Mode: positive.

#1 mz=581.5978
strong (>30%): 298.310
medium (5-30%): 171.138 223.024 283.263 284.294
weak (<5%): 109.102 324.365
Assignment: Ranked ion formulas (unconfirmed): C37H77N2O2+, score 0.51. If right, neutral C37H76N2O2, [M+H]+. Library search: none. Retention time: 1927 s.

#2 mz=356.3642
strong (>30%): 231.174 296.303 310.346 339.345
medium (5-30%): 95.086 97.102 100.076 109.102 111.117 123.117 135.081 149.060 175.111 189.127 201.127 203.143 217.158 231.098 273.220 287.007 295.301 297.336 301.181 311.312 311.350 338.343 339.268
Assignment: Low-mass fragments fit 123.117 C9H15+, 111.117 C8H15+, 109.102 C8H13+, 97.102 C7H13+, 95.086 C7H11+. Formula: undetermined. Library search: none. Retention time: 1940 s.

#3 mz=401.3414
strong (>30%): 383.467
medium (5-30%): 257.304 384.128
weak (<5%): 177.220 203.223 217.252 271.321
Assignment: Ion formula C27H45O2+; adduct and structure open. A better scan would help confirm this. Some main peaks are unassigned, so the spectrum may be mixed. Retention time: 1943 s.

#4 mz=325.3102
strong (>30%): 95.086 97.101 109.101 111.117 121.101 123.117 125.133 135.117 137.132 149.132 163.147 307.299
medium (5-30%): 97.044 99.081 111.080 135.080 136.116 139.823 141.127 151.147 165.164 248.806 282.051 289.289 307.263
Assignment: Neutral losses: H2O to 307.299, 2 H2O to 289.289. Likely formula C21H40O2 ([M+H]+, ion C21H41O2+). Class: Fatty Acyls. Retention time: 1926 s.

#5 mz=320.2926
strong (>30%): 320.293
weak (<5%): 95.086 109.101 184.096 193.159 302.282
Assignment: Neutral losses: H2O to 302.282. Best ion formula, uncertain: C21H38NO+. Retention time: 1935 s.

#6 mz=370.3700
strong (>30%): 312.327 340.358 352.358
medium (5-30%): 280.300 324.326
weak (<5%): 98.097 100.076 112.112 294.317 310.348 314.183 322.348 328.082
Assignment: Best ion formula, uncertain: C23H48NO2+. Retention time: 1923 s.

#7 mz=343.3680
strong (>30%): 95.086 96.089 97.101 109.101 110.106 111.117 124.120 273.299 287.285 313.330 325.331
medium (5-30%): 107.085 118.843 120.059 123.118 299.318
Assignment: Low-mass fragments fit 123.118 C9H15+, 111.117 C8H15+, 109.101 C8H13+, 107.085 C8H11+, 97.101 C7H13+, 95.086 C7H11+. Formula: undetermined. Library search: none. Retention time: 1928 s.

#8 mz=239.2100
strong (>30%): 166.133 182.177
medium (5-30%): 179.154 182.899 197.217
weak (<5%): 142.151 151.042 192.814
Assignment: Ion formula C14H27N2O+; adduct and structure open. A better scan would help confirm this. Retention time: 1938 s.

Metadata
Sample origin: Homo sapiens
Acquired on: LTQ Orbitrap Velos
Method: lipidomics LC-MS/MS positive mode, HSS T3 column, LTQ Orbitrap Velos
Time: 36 h
Material: primary human airway epithelial cells
Treatment: icMERS-CoV infection
Dataset: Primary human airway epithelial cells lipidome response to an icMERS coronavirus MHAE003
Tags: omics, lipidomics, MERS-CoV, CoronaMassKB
